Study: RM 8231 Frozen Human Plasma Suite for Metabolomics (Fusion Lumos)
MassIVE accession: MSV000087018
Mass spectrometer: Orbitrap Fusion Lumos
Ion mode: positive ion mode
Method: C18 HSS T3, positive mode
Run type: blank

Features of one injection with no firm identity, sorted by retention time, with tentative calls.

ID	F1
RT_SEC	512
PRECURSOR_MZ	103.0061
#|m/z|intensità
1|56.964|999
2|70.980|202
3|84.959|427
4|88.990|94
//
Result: Reads as inorganic or metal-containing ion.

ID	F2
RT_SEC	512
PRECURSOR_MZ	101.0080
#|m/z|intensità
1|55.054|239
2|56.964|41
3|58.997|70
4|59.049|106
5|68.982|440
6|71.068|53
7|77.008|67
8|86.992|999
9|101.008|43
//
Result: Probably not a sample metabolite as such: magnesium adduct ion, MgC2H5O3+.

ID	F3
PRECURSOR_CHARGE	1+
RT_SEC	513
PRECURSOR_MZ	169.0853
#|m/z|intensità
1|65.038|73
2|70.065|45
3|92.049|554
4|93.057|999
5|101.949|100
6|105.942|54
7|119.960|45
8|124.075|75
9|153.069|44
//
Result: Composition C9H13O3+; not identified further. This scan alone may not settle the call. Some main peaks are unassigned, so the spectrum may be mixed.
